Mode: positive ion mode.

spec = Spectrum(spectrum_id=1, charge_state="1+", precursor_mz=319.1858, peak_list={319.1857: (16, "precursor"), 301.1747: (12, "C14H25N2O5+ (H2O lost)"), 283.1643: (26, "C14H23N2O4+ (2 H2O lost)"), 188.0916: (9, "C8H14NO4+ (C6H13NO2 lost)"), 182.0811: 8, 173.1284: (7, "C8H17N2O2+ (C6H10O4 lost)"), 165.0546: (8, "C9H9O3+ (C5H18N2O3 lost)"), 146.0811: (11, "C6H12NO3+ (C8H15NO3 lost)"), 140.1068: (21, "C8H14NO+ (C6H13NO5 lost)"), 137.0457: 26, 136.0756: (7, "C8H10NO+ (C6H17NO5 lost)"), 132.1018: (99, "C6H14NO2+ (C8H13NO4 lost)"), 112.0756: (15, "C6H10NO+"), 86.0965: (100, "C5H12N+")})
Call: C14H27N2O6+; most likely C14H26N2O6 as [M+H]+. No structure assigned. RT 0.4 min.

spec = Spectrum(spectrum_id=2, charge_state="1+", precursor_mz=268.1397, peak_list={152.0567: (25, "C5H6N5O+ (C6H12O2 lost)"), 138.0500: 2, 137.0457: (100, "C5H5N4O+ (C6H13NO2 lost)"), 136.0618: (4, "C5H6N5+ (C6H12O3 lost)"), 132.1019: (13, "C6H14NO2+ (C5H4N4O lost)"), 118.0861: 2, 110.0712: (7, "C5H8N3+ (C6H10N2O3 lost)"), 86.0965: (15, "C5H12N+ (C6H6N4O3 lost)"), 72.0810: 2})
Call: C11H18N5O3+; most likely C11H17N5O3 as [M+H]+. No structure assigned. Class: Carboxylic acids and derivatives. RT 0.4 min.

spec = Spectrum(spectrum_id=3, charge_state="1+", precursor_mz=316.1362, peak_list={316.1362: (100, "precursor"), 236.1256: (8, "C11H19NNaO3+ (CH4O4 lost)"), 225.1233: 15, 202.0683: (7, "C6H13NNaO5+ (C6H10O2 lost)"), 201.0605: 10, 196.0943: (30, "C8H15NNaO3+ (C4H8O4 lost)"), 166.0860: (7, "C9H12NO2+ (C3H11NaO5 lost)"), 154.0839: (14, "C6H13NNaO2+ (C6H10O5 lost)"), 143.0315: (25, "C4H8NaO4+ (C8H15NO3 lost)"), 132.1018: (7, "C6H14NO2+ (C6H9NaO5 lost)"), 126.0549: (9, "C6H8NO2+ (C6H15NaO5 lost)"), 120.0807: (8, "C8H10N+ (C4H13NaO7 lost)"), 86.0965: (15, "C5H12N+"), 84.0809: (11, "C5H10N+")})
Call: C12H23NNaO7+; most likely C12H23NO7 as [M+Na]+. No structure assigned. A better scan would help confirm this. RT 0.4 min.
Possible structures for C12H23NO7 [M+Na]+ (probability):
  CC(C)CC(NC(C=O)C(O)C(O)C(O)CO)C(=O)O: 0.12
  CCC(C)C(NC(C=O)C(O)C(O)C(O)CO)C(=O)O (in silico): 0.09
  CC(C)CC(NC1OC(CO)C(O)C(O)C1O)C(=O)O: 0.03
  none of these: 0.76

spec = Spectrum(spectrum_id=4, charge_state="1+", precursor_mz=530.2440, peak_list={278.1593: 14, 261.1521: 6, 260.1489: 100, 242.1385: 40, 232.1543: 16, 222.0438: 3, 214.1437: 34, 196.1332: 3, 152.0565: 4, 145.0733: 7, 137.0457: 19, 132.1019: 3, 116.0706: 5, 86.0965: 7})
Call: Small ions: 137.0457 C5H5N4O+, 86.0965 C5H12N+. RT 0.4 min.

spec = Spectrum(spectrum_id=5, charge_state="1+", precursor_mz=353.1702, peak_list={189.1232: (18, "C8H17N2O3+ (C9H8O3 lost)"), 167.0899: 4, 166.0862: (73, "C9H12NO2+ (C8H13NO4 lost)"), 158.1373: 4, 157.1336: (6, "C8H17N2O+ (C9H8O5 lost)"), 149.0596: 3, 146.0810: 3, 143.1178: (22, "C7H15N2O+"), 136.0756: (5, "C8H10NO+"), 132.1019: (15, "C6H14NO2+"), 131.0490: 4, 121.0841: 6, 120.0807: (100, "C8H10N+"), 86.0965: (13, "C5H12N+")})
Call: C17H25N2O6+; most likely C17H24N2O6 as [M+H]+. No structure assigned. Class: Carboxylic acids and derivatives. RT 0.5 min.

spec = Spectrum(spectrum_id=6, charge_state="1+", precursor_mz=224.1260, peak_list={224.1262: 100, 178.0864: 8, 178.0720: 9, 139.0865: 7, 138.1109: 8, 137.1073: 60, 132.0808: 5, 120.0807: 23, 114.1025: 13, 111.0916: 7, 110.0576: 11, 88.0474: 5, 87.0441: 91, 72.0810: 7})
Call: Small ions: 114.1025 C5H12N3+, 87.0441 C4H7O2+, 72.0810 C4H10N+. RT 0.5 min.

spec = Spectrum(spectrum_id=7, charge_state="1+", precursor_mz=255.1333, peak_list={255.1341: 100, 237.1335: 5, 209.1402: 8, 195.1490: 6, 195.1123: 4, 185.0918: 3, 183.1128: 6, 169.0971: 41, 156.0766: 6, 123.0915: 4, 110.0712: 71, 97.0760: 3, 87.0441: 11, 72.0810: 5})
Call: Tentative composition C12H19N2O4+. A better scan would help confirm this. RT 0.5 min.

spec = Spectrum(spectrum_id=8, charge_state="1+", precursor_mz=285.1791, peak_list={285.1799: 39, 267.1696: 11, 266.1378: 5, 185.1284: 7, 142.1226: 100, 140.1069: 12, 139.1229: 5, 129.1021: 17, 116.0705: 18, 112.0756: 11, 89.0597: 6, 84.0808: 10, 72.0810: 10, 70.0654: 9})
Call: Losses from the precursor: H2O to 267.1696. Small ions: 142.1226 C8H16NO+, 140.1069 C8H14NO+, 139.1229 C8H15N2+, 129.1021 C6H13N2O+, 116.0705 C5H10NO2+, 112.0756 C6H10NO+, 89.0597 C4H9O2+, 84.0808 C5H10N+, 72.0810 C4H10N+, 70.0654 C4H8N+. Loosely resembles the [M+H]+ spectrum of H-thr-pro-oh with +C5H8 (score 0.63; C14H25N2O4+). RT 0.5 min.

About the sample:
Sample origin: Homo sapiens
Acquired on: Q Exactive
Study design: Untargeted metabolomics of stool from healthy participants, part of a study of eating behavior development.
Material: stool
Method: C18 RP-UHPLC, Q Exactive, positive mode
Extract: ethanol-water (9:1)
Clinical group: healthy
Data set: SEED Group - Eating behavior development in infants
